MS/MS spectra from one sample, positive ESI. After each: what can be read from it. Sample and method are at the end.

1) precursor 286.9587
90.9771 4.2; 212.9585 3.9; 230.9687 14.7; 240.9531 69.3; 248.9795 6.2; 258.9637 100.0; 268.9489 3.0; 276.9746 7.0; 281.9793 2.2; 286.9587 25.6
Likely inorganic or metal-containing ion. Retention time: 0.5 min.

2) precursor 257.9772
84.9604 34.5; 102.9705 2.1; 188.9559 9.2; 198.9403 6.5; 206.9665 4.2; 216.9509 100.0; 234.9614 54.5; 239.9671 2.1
Likely inorganic or metal-containing ion. Retention time: 0.5 min.

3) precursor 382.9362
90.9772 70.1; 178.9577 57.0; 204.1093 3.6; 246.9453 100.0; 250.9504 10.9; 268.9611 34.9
Likely inorganic or metal-containing ion. Retention time: 0.5 min.

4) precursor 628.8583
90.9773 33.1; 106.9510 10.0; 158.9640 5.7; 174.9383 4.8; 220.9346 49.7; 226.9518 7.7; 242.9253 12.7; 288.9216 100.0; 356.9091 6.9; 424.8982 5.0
Likely inorganic or metal-containing ion. Retention time: 0.6 min.

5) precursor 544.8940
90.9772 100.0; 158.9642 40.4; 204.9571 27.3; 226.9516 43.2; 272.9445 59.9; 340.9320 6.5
Likely inorganic or metal-containing ion. Retention time: 0.6 min.

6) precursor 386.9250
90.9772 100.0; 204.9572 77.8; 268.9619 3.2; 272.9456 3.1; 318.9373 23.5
Likely inorganic or metal-containing ion. Retention time: 0.6 min.

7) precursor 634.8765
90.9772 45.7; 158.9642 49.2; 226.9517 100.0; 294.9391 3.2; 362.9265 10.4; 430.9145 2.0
Likely inorganic or metal-containing ion. Retention time: 0.6 min.

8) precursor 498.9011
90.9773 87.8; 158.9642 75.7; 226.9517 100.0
Probably not a sample metabolite as such: salt cluster ion, C7H3O10F6Na6+. Retention time: 0.6 min.

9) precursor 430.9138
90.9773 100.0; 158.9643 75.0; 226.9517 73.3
Probably not a sample metabolite as such: salt cluster ion, C6H6O12Na7+. Retention time: 0.6 min.

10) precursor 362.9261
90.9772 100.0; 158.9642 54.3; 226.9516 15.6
Probably not a sample metabolite as such: salt cluster ion, C5H5O10Na6+. Retention time: 0.6 min.

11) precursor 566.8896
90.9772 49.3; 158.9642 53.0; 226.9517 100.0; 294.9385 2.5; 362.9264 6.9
Likely inorganic or metal-containing ion. Retention time: 0.6 min.

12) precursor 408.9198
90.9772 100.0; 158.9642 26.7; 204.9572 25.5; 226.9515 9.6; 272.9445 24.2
Likely inorganic or metal-containing ion. Retention time: 0.6 min.

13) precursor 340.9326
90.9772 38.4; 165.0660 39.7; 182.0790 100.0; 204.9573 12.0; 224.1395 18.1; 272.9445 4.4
Likely inorganic or metal-containing ion. A better scan would help confirm this. Retention time: 0.6 min.

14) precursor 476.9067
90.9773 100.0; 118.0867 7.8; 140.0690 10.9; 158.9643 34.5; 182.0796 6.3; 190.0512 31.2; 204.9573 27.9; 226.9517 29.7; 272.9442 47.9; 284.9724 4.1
Likely inorganic or metal-containing ion. Retention time: 0.6 min.

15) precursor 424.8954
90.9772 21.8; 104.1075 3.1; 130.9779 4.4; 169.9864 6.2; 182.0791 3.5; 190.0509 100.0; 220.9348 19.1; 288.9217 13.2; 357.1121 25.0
Likely inorganic or metal-containing ion. A better scan would help confirm this. Retention time: 0.6 min.

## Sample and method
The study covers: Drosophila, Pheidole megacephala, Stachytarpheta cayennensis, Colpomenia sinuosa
Mass spectrometer: Q Exactive
Preparation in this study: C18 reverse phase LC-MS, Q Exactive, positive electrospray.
This injection: extract: methanol-water (4:1); material: insect; latitude and longitude as deposited: 21.64 N, 158.07 W; method: C18 reverse phase, positive mode, Q Exactive
Project: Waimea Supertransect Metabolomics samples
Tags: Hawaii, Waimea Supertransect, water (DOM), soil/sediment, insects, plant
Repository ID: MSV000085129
